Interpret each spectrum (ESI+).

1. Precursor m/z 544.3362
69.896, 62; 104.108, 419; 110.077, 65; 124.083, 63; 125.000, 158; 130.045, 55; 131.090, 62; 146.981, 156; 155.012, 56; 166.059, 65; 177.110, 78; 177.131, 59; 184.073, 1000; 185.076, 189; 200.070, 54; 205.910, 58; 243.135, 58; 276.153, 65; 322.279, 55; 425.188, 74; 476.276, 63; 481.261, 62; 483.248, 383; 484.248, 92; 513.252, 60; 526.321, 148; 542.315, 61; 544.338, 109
A weak lead: LPC 20:4, C28H50NO7P, [M+H]+. (p = 0.59). tR 8.9 min.
Assigned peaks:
- 104.108 C5H14NO+
- 125.000 C2H6O4P+
- 184.073 C5H15NO4P+
- 243.135 C9H24O5P+
- 476.276 C23H43NO7P+
- 544.338 precursor

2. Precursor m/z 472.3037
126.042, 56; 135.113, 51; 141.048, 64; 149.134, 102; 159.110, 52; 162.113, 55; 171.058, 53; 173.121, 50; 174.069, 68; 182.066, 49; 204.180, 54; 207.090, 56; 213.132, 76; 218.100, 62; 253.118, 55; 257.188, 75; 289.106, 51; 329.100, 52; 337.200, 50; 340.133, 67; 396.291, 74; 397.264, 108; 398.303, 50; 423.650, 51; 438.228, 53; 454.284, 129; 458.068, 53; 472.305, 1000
Ion formula C26H43NNaO5+; adduct and structure open. This ion alone may not settle the call. (p = 0.98). tR 7.3 min.
Assigned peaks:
- 149.134 C11H17+
- 162.113 C7H16NO3+
- 218.100 C7H17NNaO5+
- 253.118 C15H18NaO2+
- 289.106 C14H18NaO5+
- 398.303 C24H41NNaO2+
- 472.305 precursor

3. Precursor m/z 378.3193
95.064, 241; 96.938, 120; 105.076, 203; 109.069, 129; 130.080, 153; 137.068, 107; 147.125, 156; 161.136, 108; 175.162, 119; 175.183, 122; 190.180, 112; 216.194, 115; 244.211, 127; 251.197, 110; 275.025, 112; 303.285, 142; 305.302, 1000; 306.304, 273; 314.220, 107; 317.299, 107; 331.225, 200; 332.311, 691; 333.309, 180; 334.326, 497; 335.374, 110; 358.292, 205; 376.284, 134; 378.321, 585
Small ions: 147.125 C5H15N4O+. tR 7.6 min.

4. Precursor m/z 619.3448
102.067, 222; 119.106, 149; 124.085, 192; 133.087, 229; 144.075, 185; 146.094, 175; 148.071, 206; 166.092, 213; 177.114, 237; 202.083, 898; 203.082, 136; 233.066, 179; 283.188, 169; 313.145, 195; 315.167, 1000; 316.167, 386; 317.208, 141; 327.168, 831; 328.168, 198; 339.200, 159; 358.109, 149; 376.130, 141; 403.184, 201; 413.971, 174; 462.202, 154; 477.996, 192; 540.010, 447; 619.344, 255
Likely Stercobilinogen, CCC1C(=O)NC(Cc2[nH]c(Cc3[nH]c(CC4NC(=O)C(C)C4CC)c(C)c3CCC(=O)O)c(CCC(=O)O)c2C)C1C (C33H48N4O6, [M+Na]+). A better scan would help confirm this. (p = 0.72). tR 7.5 min.
Chance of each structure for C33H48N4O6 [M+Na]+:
- Stercobilinogen, CCC1C(=O)NC(Cc2[nH]c(Cc3[nH]c(CC4NC(=O)C(C)C4CC)c(C)c3CCC(=O)O)c(CCC(=O)O)c2C)C1C (0.72)
- not listed (0.28)
Assigned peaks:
- 102.067 C3H8N3O+
- 119.106 C6H15O2+
- 124.085 C4H11N3Na+
- 144.075 C3H11N3NaO2+
- 148.071 C4H10N3O3+
- 358.109 C20H17NNaO4+
- 376.130 C19H19N3NaO4+
- 462.202 C24H29N3NaO5+
- 619.344 precursor

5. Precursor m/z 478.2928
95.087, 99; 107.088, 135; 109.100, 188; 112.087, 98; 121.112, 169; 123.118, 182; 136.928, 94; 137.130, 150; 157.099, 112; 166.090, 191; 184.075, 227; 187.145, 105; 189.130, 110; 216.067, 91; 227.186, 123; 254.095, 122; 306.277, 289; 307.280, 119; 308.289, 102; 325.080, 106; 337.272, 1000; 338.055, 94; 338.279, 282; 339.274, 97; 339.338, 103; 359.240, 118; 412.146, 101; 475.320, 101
Best ion formula, uncertain: C23H45NO7P+. (p = 0.80). tR 8.8 min.
Assigned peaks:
- 95.087 C7H11+
- 107.088 C8H11+
- 109.100 C8H13+
- 123.118 C9H15+
- 189.130 C13H17O+
- 216.067 C12H10NO3+
- 306.277 C20H36NO+
- 337.272 C21H37O3+
- 338.279 C17H41NO3P+

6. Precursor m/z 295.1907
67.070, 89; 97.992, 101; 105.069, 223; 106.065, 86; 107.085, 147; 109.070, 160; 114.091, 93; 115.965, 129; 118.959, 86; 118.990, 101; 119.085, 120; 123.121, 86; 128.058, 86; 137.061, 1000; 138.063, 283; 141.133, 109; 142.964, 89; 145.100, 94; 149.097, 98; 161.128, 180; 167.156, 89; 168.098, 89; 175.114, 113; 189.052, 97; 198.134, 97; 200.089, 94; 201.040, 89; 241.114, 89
Ion C17H27O4+, likely [M+H]+ of C17H26O4; structure open. (p = 0.77). tR 8.6 min.
Assigned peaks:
- 105.069 C8H9+
- 107.085 C8H11+
- 119.085 C9H11+
- 137.061 C8H9O2+
- 145.100 C11H13+
- 149.097 C10H13O+
- 175.114 C12H15O+

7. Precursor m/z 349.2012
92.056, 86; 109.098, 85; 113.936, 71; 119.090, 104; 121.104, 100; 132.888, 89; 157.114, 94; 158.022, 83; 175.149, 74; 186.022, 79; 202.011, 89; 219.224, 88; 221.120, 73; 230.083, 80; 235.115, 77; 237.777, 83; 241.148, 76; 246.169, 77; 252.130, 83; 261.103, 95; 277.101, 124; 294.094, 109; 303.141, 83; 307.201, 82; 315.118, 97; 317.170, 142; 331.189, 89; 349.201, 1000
Best ion formula, uncertain: C18H30NaO5+. This ion alone may not settle the call. tR 8.5 min.

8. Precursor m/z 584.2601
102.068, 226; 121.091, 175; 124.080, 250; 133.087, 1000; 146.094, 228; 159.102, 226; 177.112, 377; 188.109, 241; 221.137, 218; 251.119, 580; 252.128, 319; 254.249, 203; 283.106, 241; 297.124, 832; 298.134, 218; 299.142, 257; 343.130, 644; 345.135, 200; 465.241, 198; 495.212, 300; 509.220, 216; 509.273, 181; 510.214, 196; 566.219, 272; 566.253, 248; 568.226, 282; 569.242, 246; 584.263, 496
Losses from the precursor: H2O to 566.253. Candidate ion formulas, none certain: C30H38N3O9+ (91% of fragment height). tR 7.4 min.

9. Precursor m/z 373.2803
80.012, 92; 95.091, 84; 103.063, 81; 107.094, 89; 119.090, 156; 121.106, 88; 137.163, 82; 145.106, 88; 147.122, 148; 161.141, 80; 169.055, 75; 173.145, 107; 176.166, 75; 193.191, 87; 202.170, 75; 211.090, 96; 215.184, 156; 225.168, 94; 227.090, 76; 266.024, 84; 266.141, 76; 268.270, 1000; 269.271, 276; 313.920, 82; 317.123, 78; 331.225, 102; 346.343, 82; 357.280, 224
Small ions: 161.141 C6H17N4O+. tR 8.0 min.

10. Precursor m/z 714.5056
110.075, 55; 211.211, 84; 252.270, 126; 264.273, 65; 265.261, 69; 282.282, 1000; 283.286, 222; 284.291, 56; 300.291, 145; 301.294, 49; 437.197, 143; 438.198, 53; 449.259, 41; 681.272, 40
Best ion formula, uncertain: C39H73NO8P+. (p = 0.56). tR 8.3 min.
Chance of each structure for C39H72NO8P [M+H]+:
- CCC=CCC=CCC=CCCCCCCCC(=O)OCC(O)COP(=O)(O)OCCNC(=O)CCCCCCCCCCCCCCC (0.16)
- CCCCCC=CCC=CCC=CCCCCC(=O)OCC(O)COP(=O)(O)OCCNC(=O)CCCCCCCCCCCCCCC (0.11)
- not listed (0.73)
Assigned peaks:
- 252.270 C17H34N+
- 282.282 C18H36NO+
- 300.291 C18H38NO2+

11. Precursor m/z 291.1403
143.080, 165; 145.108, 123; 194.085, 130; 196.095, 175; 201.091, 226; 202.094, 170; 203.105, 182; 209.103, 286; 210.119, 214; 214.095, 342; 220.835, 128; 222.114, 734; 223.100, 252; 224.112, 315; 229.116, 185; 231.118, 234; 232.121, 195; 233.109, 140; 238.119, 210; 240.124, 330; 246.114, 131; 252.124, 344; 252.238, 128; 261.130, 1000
Losses from the precursor: CH2O to 261.130, C2H4O2 to 231.118. tR 8.9 min.

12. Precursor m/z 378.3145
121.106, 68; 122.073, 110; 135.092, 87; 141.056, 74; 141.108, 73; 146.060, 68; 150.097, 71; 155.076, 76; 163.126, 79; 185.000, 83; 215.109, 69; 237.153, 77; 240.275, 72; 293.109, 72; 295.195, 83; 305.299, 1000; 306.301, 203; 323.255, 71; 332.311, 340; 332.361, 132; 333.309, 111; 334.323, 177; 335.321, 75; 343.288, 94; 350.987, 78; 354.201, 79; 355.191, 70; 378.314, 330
Ion C22H40N3O2+, likely [M+H]+ of C22H39N3O2; structure open. A better scan would help confirm this. (p = 0.79). tR 7.5 min.
Chance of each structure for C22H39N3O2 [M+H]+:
- CCCCCCCCCCCCCCCC1NC(C(=O)O)Cc2[nH]cnc21 (in silico) (0.14)
- not listed (0.86)
Assigned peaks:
- 135.092 C8H11N2+
- 146.060 C9H8NO+
- 305.299 C20H37N2+
- 332.311 C21H38N3+
- 334.323 C21H40N3+
- 378.314 precursor

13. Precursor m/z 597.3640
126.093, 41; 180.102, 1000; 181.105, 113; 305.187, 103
Likely Stercobilinogen, CCC1C(=O)NC(Cc2[nH]c(Cc3[nH]c(CC4NC(=O)C(C)C4CC)c(C)c3CCC(=O)O)c(CCC(=O)O)c2C)C1C (C33H48N4O6, [M+H]+). Likely class: Tetrapyrroles and derivatives. (p = 0.70). tR 7.5 min.
Chance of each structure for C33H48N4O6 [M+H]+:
- Stercobilinogen, CCC1C(=O)NC(Cc2[nH]c(Cc3[nH]c(CC4NC(=O)C(C)C4CC)c(C)c3CCC(=O)O)c(CCC(=O)O)c2C)C1C (0.70)
- not listed (0.30)
Assigned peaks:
- 126.093 C7H12NO+
- 180.102 C10H14NO2+

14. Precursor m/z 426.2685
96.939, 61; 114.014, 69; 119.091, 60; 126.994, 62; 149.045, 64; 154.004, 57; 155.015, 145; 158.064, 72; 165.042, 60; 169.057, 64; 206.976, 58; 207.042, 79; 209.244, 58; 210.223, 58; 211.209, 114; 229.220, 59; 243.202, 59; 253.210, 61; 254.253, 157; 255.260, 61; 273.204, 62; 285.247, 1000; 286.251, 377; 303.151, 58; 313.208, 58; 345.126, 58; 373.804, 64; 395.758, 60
Losses from the precursor: C2H8NO4P to 285.247. tR 8.2 min.

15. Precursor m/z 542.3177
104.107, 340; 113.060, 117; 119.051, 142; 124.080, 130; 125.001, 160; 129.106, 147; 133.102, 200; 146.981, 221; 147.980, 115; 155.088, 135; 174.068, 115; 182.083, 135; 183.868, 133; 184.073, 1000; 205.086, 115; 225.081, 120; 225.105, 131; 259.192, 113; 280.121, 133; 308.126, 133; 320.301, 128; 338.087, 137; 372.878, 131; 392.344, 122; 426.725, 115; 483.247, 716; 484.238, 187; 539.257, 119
Best ion formula, uncertain: C26H50NNaO7P+. This ion alone may not settle the call. (p = 0.78). tR 9.0 min.
Assigned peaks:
- 104.107 C5H14NO+
- 113.060 C6H9O2+
- 119.051 C8H7O+
- 133.102 C10H13+
- 146.981 C2H5NaO4P+
- 147.980 C3H3NO4P+
- 182.083 C9H12NO3+
- 259.192 C14H27O4+
- 483.247 C23H41NaO7P+

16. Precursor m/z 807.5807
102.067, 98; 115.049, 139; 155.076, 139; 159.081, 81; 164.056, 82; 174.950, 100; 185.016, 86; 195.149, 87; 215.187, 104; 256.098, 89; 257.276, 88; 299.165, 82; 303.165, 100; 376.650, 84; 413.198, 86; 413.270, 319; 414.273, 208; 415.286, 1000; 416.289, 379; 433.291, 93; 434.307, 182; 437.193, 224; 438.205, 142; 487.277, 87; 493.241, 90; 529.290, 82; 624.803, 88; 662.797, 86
Ion formula C48H80NaO8+; adduct and structure open. A better scan would help confirm this. (p = 0.94). tR 8.4 min.
Assigned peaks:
- 159.081 C11H11O+
- 174.950 C2NaO8+

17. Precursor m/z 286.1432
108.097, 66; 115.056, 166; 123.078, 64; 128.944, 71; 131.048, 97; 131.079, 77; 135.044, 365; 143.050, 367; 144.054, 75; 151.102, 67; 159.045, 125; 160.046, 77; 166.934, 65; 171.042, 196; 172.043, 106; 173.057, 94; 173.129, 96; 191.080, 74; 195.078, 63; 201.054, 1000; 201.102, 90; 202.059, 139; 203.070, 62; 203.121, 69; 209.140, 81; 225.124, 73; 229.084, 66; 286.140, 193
Ion formula C17H20NO3+; adduct and structure open. Likely class: Benzodioxoles. A better scan would help confirm this. (p = 0.98). tR 7.6 min.
Assigned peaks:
- 115.056 C9H7+
- 131.048 C9H7O+
- 135.044 C8H7O2+
- 143.050 C10H7O+
- 159.045 C10H7O2+
- 201.054 C12H9O3+
- 203.070 C12H11O3+

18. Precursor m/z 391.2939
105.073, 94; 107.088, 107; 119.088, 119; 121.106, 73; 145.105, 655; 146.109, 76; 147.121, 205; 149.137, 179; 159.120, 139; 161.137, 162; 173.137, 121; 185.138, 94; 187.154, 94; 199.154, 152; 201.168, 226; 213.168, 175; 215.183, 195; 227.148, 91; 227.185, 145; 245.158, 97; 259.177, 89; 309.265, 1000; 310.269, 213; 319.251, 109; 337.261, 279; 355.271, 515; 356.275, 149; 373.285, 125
Losses from the precursor: H2O to 373.285, 2 H2O to 355.271, 3 H2O to 337.261. Small ions: 107.088 C8H11+. tR 7.9 min.

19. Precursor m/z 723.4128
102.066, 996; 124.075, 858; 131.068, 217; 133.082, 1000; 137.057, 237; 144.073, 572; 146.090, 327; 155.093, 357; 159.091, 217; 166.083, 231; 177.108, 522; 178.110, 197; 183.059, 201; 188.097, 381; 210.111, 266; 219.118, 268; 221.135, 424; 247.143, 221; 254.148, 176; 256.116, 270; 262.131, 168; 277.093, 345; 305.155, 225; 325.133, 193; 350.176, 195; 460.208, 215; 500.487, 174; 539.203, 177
Unassigned. tR 7.2 min.

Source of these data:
Organism or sample type: Homo sapiens
Instrument: maXis
Study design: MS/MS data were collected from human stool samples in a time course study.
Method: maXis instrument, MS/MS
Material: stool
Project: Human Stool Study from Human Stool
